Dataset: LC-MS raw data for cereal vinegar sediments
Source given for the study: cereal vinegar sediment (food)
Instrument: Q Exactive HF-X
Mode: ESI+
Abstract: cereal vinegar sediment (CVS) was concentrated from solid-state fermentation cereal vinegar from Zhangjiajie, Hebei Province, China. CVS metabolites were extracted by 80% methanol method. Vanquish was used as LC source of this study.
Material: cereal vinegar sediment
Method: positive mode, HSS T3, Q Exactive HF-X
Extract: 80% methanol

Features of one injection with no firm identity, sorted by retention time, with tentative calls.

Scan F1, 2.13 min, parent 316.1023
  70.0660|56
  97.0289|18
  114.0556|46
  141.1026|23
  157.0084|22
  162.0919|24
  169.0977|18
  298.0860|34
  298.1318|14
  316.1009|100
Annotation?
By mass alone: 169.0977 C8H13N2O2+, 141.1026 C7H13N2O+, 114.0556 C5H8NO2+, 97.0289 C5H5O2+, 70.0660 C4H8N+. Formula: undetermined. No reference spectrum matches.

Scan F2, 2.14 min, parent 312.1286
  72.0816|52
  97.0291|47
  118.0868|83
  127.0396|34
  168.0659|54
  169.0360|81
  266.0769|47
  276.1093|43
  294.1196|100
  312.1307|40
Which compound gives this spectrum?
Neutral losses: H2O to 294.1196, 2 H2O to 276.1093. By mass alone: 127.0396 C6H7O3+, 118.0868 C5H12NO2+, 97.0291 C5H5O2+, 72.0816 C4H10N+. Formula: undetermined. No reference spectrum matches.

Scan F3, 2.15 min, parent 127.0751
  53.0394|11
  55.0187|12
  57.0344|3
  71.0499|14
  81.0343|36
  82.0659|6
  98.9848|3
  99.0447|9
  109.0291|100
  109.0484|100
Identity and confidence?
Ion formula probably C7H11O2+. This spectrum alone may not be enough to confirm it.

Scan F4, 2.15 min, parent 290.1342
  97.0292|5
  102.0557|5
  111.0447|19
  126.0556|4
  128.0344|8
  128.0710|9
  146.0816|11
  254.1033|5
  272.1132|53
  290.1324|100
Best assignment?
By mass alone: 146.0816 C6H12NO3+, 128.0710 C6H10NO2+, 128.0344 C5H6NO3+, 126.0556 C6H8NO2+, 111.0447 C6H7O2+, 102.0557 C4H8NO2+, 97.0292 C5H5O2+. Formula: undetermined. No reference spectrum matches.

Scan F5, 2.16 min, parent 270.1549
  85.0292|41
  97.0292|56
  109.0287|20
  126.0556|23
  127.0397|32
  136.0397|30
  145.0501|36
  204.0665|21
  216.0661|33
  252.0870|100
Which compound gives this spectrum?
By mass alone: 97.0292 C5H5O2+, 85.0292 C4H5O2+. Formula: undetermined. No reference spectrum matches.

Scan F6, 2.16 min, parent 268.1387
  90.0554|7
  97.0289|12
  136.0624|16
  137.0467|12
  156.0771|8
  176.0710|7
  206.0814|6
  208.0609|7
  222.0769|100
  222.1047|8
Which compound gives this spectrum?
Ion formula probably C10H22NO7+. Another ion of the same compound would help confirm this.

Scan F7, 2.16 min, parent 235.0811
  69.0344|31 C4H5O+
  85.0292|59 C4H5O2+
  97.0292|100 C5H5O2+
  127.0397|47 C6H7O3+
  137.0002|19
  144.0663|19
  145.0500|21 C6H9O4+ loss of C3H6O3
  193.9308|33
  211.9415|17
  217.1272|33
Annotation?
Ion formula probably C9H15O7+. Confidence 0.89.

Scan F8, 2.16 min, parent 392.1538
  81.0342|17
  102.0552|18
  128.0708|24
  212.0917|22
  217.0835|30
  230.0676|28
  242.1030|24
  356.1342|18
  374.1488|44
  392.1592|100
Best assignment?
Neutral losses: 2 H2O to 356.1342, C6H12O6 to 212.0917. By mass alone: 128.0708 C6H10NO2+, 102.0552 C4H8NO2+, 81.0342 C5H5O+. Formula: undetermined. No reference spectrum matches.
